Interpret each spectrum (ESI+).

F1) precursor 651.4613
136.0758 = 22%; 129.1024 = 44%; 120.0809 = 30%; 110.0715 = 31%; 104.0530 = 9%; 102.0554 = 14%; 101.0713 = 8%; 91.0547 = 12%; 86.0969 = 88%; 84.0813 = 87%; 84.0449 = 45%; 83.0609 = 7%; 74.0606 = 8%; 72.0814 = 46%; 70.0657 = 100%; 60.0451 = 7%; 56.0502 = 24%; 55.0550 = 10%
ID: By mass alone: 120.0809 C8H10N+, 110.0715 C5H8N3+, 102.0554 C4H8NO2+, 101.0713 C4H9N2O+, 91.0547 C7H7+, 86.0969 C5H12N+, 84.0813 C5H10N+, 84.0449 C4H6NO+, 83.0609 C4H7N2+, 74.0606 C3H8NO+, 72.0814 C4H10N+, 70.0657 C4H8N+, 60.0451 C2H6NO+, 56.0502 C3H6N+, 55.0550 C4H7+. Formula: undetermined. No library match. Retention 152 s.

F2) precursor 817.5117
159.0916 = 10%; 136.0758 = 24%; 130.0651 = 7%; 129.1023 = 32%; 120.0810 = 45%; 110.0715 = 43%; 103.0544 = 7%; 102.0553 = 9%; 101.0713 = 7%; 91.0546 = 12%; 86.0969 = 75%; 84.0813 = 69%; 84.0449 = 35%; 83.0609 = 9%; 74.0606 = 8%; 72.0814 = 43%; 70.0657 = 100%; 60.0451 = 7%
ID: By mass alone: 159.0916 C10H11N2+, 130.0651 C9H8N+, 120.0810 C8H10N+, 110.0715 C5H8N3+, 103.0544 C8H7+, 102.0553 C4H8NO2+, 101.0713 C4H9N2O+, 91.0546 C7H7+, 86.0969 C5H12N+, 84.0813 C5H10N+, 84.0449 C4H6NO+, 83.0609 C4H7N2+, 74.0606 C3H8NO+, 72.0814 C4H10N+, 70.0657 C4H8N+, 60.0451 C2H6NO+. Formula: undetermined. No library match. Retention 150 s.

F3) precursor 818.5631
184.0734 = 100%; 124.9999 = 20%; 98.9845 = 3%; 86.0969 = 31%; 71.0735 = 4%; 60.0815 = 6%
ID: Tentative composition C45H82NNaO8P+. Likely class: Glycerophospholipids. Another ion of the same compound would help confirm this. Retention 224 s.
Fragment ions: m/z 60.0815 C3H10N+; m/z 86.0969 C5H12N+

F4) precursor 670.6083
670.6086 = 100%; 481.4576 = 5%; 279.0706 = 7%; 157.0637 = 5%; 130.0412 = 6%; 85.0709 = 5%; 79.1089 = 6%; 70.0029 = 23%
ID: The ion is C42H81NNaO3+. Another ion of the same compound would help confirm this. Retention 304 s.

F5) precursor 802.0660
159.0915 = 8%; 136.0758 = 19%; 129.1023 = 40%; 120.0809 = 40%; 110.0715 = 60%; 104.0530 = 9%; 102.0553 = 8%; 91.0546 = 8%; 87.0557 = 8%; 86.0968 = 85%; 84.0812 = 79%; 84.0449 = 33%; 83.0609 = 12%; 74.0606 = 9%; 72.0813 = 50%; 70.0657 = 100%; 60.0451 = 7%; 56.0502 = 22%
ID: By mass alone: 159.0915 C10H11N2+, 120.0809 C8H10N+, 110.0715 C5H8N3+, 102.0553 C4H8NO2+, 91.0546 C7H7+, 87.0557 C3H7N2O+, 86.0968 C5H12N+, 84.0812 C5H10N+, 84.0449 C4H6NO+, 83.0609 C4H7N2+, 74.0606 C3H8NO+, 72.0813 C4H10N+, 70.0657 C4H8N+, 60.0451 C2H6NO+, 56.0502 C3H6N+. Formula: undetermined. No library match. Retention 159 s.

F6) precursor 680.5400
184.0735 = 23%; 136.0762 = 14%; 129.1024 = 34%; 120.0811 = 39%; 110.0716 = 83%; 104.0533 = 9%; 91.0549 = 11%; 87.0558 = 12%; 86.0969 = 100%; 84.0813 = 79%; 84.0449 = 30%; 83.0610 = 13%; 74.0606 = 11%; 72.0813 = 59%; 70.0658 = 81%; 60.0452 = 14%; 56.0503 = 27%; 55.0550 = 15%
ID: Ranked ion formulas (unconfirmed): C35H74N3O9+ (97% of fragment height). Assuming C35H74N3O9+: main product ions: 136.0762 C8H10NO+, 129.1024 C6H13N2O+, 120.0811 C8H10N+, 110.0716 C5H8N3+, 91.0549 C7H7+, 87.0558 C3H7N2O+, 86.0969 C5H12N+, 84.0813 C5H10N+, 84.0449 C4H6NO+, 83.0610 C4H7N2+, 74.0606 C3H8NO+, 72.0813 C4H10N+, 70.0658 C4H8N+, 60.0452 C2H6NO+, 56.0503 C3H6N+, 55.0550 C4H7+. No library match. Retention 347 s.

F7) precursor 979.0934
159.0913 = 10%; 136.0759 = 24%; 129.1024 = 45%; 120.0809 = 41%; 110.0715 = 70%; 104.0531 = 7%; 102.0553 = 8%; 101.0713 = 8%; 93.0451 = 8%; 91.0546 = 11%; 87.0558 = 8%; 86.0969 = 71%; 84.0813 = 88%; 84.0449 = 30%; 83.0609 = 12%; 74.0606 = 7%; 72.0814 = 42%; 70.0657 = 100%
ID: By mass alone: 159.0913 C10H11N2+, 120.0809 C8H10N+, 110.0715 C5H8N3+, 102.0553 C4H8NO2+, 101.0713 C4H9N2O+, 93.0451 C5H5N2+, 91.0546 C7H7+, 87.0558 C3H7N2O+, 86.0969 C5H12N+, 84.0813 C5H10N+, 84.0449 C4H6NO+, 83.0609 C4H7N2+, 74.0606 C3H8NO+, 72.0814 C4H10N+, 70.0657 C4H8N+. Formula: undetermined. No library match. Retention 348 s.

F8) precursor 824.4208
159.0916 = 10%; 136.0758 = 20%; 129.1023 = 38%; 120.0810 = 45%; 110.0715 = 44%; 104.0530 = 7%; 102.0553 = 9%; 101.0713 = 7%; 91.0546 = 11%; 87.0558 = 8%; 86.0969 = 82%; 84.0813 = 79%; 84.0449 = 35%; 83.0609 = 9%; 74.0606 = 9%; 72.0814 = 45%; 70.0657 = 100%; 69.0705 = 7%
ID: By mass alone: 159.0916 C10H11N2+, 120.0810 C8H10N+, 110.0715 C5H8N3+, 102.0553 C4H8NO2+, 101.0713 C4H9N2O+, 91.0546 C7H7+, 87.0558 C3H7N2O+, 86.0969 C5H12N+, 84.0813 C5H10N+, 84.0449 C4H6NO+, 83.0609 C4H7N2+, 74.0606 C3H8NO+, 72.0814 C4H10N+, 70.0657 C4H8N+, 69.0705 C5H9+. Formula: undetermined. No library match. Retention 158 s.

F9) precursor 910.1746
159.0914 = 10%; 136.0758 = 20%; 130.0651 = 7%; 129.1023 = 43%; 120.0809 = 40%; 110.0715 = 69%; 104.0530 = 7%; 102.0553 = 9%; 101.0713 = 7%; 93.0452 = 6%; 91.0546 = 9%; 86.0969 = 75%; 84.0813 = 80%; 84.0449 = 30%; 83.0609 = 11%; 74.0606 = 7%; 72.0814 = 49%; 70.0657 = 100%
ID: By mass alone: 159.0914 C10H11N2+, 130.0651 C9H8N+, 120.0809 C8H10N+, 110.0715 C5H8N3+, 102.0553 C4H8NO2+, 101.0713 C4H9N2O+, 93.0452 C5H5N2+, 91.0546 C7H7+, 86.0969 C5H12N+, 84.0813 C5H10N+, 84.0449 C4H6NO+, 83.0609 C4H7N2+, 74.0606 C3H8NO+, 72.0814 C4H10N+, 70.0657 C4H8N+. Formula: undetermined. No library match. Retention 350 s.

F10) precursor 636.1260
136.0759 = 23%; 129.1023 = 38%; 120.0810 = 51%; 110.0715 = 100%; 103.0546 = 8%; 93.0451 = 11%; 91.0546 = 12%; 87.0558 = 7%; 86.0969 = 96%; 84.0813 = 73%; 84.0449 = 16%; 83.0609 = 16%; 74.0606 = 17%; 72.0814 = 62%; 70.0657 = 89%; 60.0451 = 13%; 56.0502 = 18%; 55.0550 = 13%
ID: By mass alone: 120.0810 C8H10N+, 110.0715 C5H8N3+, 103.0546 C8H7+, 93.0451 C5H5N2+, 91.0546 C7H7+, 87.0558 C3H7N2O+, 86.0969 C5H12N+, 84.0813 C5H10N+, 84.0449 C4H6NO+, 83.0609 C4H7N2+, 74.0606 C3H8NO+, 72.0814 C4H10N+, 70.0657 C4H8N+, 60.0451 C2H6NO+, 56.0502 C3H6N+, 55.0550 C4H7+. Formula: undetermined. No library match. Retention 157 s.

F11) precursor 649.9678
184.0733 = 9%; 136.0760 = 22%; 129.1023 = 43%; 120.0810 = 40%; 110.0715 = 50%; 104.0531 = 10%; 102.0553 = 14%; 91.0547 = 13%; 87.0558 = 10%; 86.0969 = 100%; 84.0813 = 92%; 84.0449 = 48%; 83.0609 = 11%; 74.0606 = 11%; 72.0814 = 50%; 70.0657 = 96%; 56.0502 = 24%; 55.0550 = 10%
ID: By mass alone: 136.0760 C8H10NO+, 120.0810 C8H10N+, 110.0715 C5H8N3+, 102.0553 C4H8NO2+, 91.0547 C7H7+, 87.0558 C3H7N2O+, 86.0969 C5H12N+, 84.0813 C5H10N+, 84.0449 C4H6NO+, 83.0609 C4H7N2+, 74.0606 C3H8NO+, 72.0814 C4H10N+, 70.0657 C4H8N+, 56.0502 C3H6N+, 55.0550 C4H7+. Formula: undetermined. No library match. Retention 154 s.

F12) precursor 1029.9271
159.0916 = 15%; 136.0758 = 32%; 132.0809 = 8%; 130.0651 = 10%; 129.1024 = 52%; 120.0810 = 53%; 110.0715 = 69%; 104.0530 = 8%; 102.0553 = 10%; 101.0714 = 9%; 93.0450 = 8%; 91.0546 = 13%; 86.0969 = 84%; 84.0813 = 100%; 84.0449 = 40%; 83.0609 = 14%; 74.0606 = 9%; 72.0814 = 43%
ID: By mass alone: 159.0916 C10H11N2+, 132.0809 C9H10N+, 130.0651 C9H8N+, 120.0810 C8H10N+, 110.0715 C5H8N3+, 102.0553 C4H8NO2+, 101.0714 C4H9N2O+, 93.0450 C5H5N2+, 91.0546 C7H7+, 86.0969 C5H12N+, 84.0813 C5H10N+, 84.0449 C4H6NO+, 83.0609 C4H7N2+, 74.0606 C3H8NO+, 72.0814 C4H10N+. Formula: undetermined. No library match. Retention 154 s.

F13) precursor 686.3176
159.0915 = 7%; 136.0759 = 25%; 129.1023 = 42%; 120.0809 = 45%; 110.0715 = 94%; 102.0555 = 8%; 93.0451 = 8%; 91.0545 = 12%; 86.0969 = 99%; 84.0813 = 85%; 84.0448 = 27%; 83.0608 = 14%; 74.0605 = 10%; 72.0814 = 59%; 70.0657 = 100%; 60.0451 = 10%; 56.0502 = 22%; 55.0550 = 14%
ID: By mass alone: 159.0915 C10H11N2+, 120.0809 C8H10N+, 110.0715 C5H8N3+, 102.0555 C4H8NO2+, 93.0451 C5H5N2+, 91.0545 C7H7+, 86.0969 C5H12N+, 84.0813 C5H10N+, 84.0448 C4H6NO+, 83.0608 C4H7N2+, 74.0605 C3H8NO+, 72.0814 C4H10N+, 70.0657 C4H8N+, 60.0451 C2H6NO+, 56.0502 C3H6N+, 55.0550 C4H7+. Formula: undetermined. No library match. Retention 348 s.

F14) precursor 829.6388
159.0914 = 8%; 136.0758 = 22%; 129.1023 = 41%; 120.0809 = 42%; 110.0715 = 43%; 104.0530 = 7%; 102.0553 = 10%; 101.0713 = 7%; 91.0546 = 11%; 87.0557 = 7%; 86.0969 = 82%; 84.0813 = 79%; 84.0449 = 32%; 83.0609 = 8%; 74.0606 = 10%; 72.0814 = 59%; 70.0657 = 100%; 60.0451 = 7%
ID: By mass alone: 159.0914 C10H11N2+, 120.0809 C8H10N+, 110.0715 C5H8N3+, 102.0553 C4H8NO2+, 101.0713 C4H9N2O+, 91.0546 C7H7+, 87.0557 C3H7N2O+, 86.0969 C5H12N+, 84.0813 C5H10N+, 84.0449 C4H6NO+, 83.0609 C4H7N2+, 74.0606 C3H8NO+, 72.0814 C4H10N+, 70.0657 C4H8N+, 60.0451 C2H6NO+. Formula: undetermined. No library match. Retention 158 s.

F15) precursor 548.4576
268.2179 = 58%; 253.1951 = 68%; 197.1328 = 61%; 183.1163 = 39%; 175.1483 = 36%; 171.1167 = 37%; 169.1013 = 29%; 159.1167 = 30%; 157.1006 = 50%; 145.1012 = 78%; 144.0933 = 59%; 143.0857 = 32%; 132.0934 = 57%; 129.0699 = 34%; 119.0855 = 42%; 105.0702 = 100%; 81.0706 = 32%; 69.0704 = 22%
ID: By mass alone: 171.1167 C13H15+, 169.1013 C13H13+, 159.1167 C12H15+, 145.1012 C11H13+, 143.0857 C11H11+, 129.0699 C10H9+, 119.0855 C9H11+, 105.0702 C8H9+, 81.0706 C6H9+, 69.0704 C5H9+. Formula: undetermined. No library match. Retention 280 s.

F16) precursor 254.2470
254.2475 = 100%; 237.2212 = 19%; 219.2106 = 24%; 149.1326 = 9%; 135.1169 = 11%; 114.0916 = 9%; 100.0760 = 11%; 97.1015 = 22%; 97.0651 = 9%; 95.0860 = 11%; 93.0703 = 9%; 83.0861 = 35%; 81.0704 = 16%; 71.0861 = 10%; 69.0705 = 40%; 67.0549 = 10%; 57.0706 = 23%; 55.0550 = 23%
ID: Likely formula C16H31NO ([M+H]+, ion C16H32NO+). Likely class: Fatty Acyls. Retention 186 s.
Fragment ions: m/z 55.0550 C4H7+; m/z 57.0706 C4H9+; m/z 67.0549 C5H7+; m/z 69.0705 C5H9+; m/z 71.0861 C5H11+; m/z 81.0704 C6H9+; m/z 83.0861 C6H11+; m/z 93.0703 C7H9+; m/z 95.0860 C7H11+; m/z 97.0651 C6H9O+; m/z 97.1015 C7H13+; m/z 100.0760 C5H10NO+; m/z 114.0916 C6H12NO+; m/z 135.1169 C10H15+; m/z 219.2106 C16H27+; m/z 237.2212 C16H29O+; m/z 254.2475 C16H32NO+ (precursor)

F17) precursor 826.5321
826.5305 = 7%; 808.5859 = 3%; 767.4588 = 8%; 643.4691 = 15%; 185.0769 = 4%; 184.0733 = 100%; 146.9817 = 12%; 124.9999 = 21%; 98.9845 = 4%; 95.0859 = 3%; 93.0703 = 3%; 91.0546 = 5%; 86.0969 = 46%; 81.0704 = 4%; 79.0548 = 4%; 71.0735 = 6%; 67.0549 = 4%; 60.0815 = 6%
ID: Tentative composition C46H78NNaO8P+. Another ion of the same compound would help confirm this. Retention 215 s.
Fragment ions: m/z 60.0815 C3H10N+; m/z 79.0548 C6H7+; m/z 81.0704 C6H9+; m/z 86.0969 C5H12N+; m/z 91.0546 C7H7+; m/z 146.9817 C2H5NaO4P+; m/z 826.5305 C46H78NNaO8P+ (precursor)

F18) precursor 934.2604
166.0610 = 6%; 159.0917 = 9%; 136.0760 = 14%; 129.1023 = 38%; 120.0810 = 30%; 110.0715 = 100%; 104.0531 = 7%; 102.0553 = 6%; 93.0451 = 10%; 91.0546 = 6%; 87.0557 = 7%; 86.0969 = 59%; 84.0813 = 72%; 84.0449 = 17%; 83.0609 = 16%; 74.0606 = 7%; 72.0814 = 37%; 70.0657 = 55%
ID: By mass alone: 159.0917 C10H11N2+, 136.0760 C8H10NO+, 120.0810 C8H10N+, 110.0715 C5H8N3+, 102.0553 C4H8NO2+, 93.0451 C5H5N2+, 91.0546 C7H7+, 87.0557 C3H7N2O+, 86.0969 C5H12N+, 84.0813 C5H10N+, 84.0449 C4H6NO+, 83.0609 C4H7N2+, 74.0606 C3H8NO+, 72.0814 C4H10N+, 70.0657 C4H8N+. Formula: undetermined. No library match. Retention 348 s.

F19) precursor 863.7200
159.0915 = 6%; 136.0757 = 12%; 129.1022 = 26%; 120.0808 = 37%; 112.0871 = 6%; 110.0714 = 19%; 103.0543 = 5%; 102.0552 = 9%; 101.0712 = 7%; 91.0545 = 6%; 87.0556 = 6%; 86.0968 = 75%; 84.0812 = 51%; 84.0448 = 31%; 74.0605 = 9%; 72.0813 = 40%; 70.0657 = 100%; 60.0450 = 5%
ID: By mass alone: 159.0915 C10H11N2+, 120.0808 C8H10N+, 112.0871 C5H10N3+, 110.0714 C5H8N3+, 103.0543 C8H7+, 102.0552 C4H8NO2+, 101.0712 C4H9N2O+, 91.0545 C7H7+, 87.0556 C3H7N2O+, 86.0968 C5H12N+, 84.0812 C5H10N+, 84.0448 C4H6NO+, 74.0605 C3H8NO+, 72.0813 C4H10N+, 70.0657 C4H8N+, 60.0450 C2H6NO+. Formula: undetermined. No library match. Retention 148 s.

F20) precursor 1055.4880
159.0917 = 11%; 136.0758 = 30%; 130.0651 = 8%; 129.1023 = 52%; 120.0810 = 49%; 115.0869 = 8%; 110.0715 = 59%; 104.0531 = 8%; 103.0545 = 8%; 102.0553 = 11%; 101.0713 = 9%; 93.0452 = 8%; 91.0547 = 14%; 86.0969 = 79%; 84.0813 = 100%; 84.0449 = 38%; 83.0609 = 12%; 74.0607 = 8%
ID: By mass alone: 159.0917 C10H11N2+, 130.0651 C9H8N+, 120.0810 C8H10N+, 115.0869 C5H11N2O+, 110.0715 C5H8N3+, 103.0545 C8H7+, 102.0553 C4H8NO2+, 101.0713 C4H9N2O+, 93.0452 C5H5N2+, 91.0547 C7H7+, 86.0969 C5H12N+, 84.0813 C5H10N+, 84.0449 C4H6NO+, 83.0609 C4H7N2+, 74.0607 C3H8NO+. Formula: undetermined. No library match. Retention 156 s.

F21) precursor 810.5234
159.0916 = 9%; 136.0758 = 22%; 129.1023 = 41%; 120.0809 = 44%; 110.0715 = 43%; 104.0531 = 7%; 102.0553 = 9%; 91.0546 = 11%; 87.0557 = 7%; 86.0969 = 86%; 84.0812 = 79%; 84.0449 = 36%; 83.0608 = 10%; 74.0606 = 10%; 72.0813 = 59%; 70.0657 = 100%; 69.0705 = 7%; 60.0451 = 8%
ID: By mass alone: 159.0916 C10H11N2+, 120.0809 C8H10N+, 110.0715 C5H8N3+, 102.0553 C4H8NO2+, 91.0546 C7H7+, 87.0557 C3H7N2O+, 86.0969 C5H12N+, 84.0812 C5H10N+, 84.0449 C4H6NO+, 83.0608 C4H7N2+, 74.0606 C3H8NO+, 72.0813 C4H10N+, 70.0657 C4H8N+, 69.0705 C5H9+, 60.0451 C2H6NO+. Formula: undetermined. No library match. Retention 158 s.

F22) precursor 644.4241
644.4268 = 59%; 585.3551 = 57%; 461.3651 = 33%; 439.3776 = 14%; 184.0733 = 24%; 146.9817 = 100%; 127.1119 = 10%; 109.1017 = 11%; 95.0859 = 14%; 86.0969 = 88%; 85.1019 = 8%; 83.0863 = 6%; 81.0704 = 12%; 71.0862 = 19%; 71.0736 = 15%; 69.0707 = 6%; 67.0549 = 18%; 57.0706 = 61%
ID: Likely formula C32H64NO8P ([M+Na]+, ion C32H64NNaO8P+). Likely class: Glycerophospholipids. Another ion of the same compound would help confirm this. Retention 198 s.
Fragment ions: m/z 57.0706 C4H9+; m/z 67.0549 C5H7+; m/z 69.0707 C5H9+; m/z 71.0862 C5H11+; m/z 81.0704 C6H9+; m/z 83.0863 C6H11+; m/z 85.1019 C6H13+; m/z 86.0969 C5H12N+; m/z 95.0859 C7H11+; m/z 109.1017 C8H13+; m/z 127.1119 C8H15O+; m/z 146.9817 C2H5NaO4P+; m/z 461.3651 C29H49O4+; m/z 585.3551 C29H55NaO8P+; m/z 644.4268 C32H64NNaO8P+ (precursor)

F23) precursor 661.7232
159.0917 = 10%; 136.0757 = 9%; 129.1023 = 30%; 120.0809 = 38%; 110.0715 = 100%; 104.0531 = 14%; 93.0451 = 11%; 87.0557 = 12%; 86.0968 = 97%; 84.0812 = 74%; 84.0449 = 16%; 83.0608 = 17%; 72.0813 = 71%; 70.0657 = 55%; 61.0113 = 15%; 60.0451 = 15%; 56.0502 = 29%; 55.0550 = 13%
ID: By mass alone: 159.0917 C10H11N2+, 120.0809 C8H10N+, 110.0715 C5H8N3+, 93.0451 C5H5N2+, 87.0557 C3H7N2O+, 86.0968 C5H12N+, 84.0812 C5H10N+, 84.0449 C4H6NO+, 83.0608 C4H7N2+, 72.0813 C4H10N+, 70.0657 C4H8N+, 60.0451 C2H6NO+, 56.0502 C3H6N+, 55.0550 C4H7+. Formula: undetermined. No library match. Retention 159 s.

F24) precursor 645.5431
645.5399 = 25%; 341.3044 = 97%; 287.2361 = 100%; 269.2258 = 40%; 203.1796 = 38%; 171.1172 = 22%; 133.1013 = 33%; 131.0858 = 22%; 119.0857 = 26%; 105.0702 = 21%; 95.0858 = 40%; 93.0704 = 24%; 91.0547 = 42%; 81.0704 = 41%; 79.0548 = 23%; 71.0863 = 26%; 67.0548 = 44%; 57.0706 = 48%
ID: The ion is C41H73O5+. Likely class: Glycerolipids. Retention 279 s.
Fragment ions: m/z 57.0706 C4H9+; m/z 67.0548 C5H7+; m/z 71.0863 C5H11+; m/z 79.0548 C6H7+; m/z 81.0704 C6H9+; m/z 91.0547 C7H7+; m/z 93.0704 C7H9+; m/z 95.0858 C7H11+; m/z 105.0702 C8H9+; m/z 119.0857 C9H11+; m/z 131.0858 C10H11+; m/z 133.1013 C10H13+; m/z 171.1172 C13H15+; m/z 203.1796 C15H23+; m/z 269.2258 C20H29+; m/z 341.3044 C21H41O3+; m/z 645.5399 C41H73O5+ (precursor)

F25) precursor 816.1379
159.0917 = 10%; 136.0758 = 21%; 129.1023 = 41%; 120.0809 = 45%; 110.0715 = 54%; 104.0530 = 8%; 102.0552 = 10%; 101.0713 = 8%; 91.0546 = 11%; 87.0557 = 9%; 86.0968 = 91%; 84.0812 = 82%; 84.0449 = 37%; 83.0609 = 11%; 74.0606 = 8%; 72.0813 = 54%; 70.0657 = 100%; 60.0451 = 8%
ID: By mass alone: 159.0917 C10H11N2+, 120.0809 C8H10N+, 110.0715 C5H8N3+, 102.0552 C4H8NO2+, 101.0713 C4H9N2O+, 91.0546 C7H7+, 87.0557 C3H7N2O+, 86.0968 C5H12N+, 84.0812 C5H10N+, 84.0449 C4H6NO+, 83.0609 C4H7N2+, 74.0606 C3H8NO+, 72.0813 C4H10N+, 70.0657 C4H8N+, 60.0451 C2H6NO+. Formula: undetermined. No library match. Retention 158 s.

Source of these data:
Species: Golden Syrian hamster
Mass spectrometer: Q Exactive Plus
Treatment: antibiotics
Health: infected with Leishmania donovani
Method: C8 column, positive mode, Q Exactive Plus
Material: liver
Data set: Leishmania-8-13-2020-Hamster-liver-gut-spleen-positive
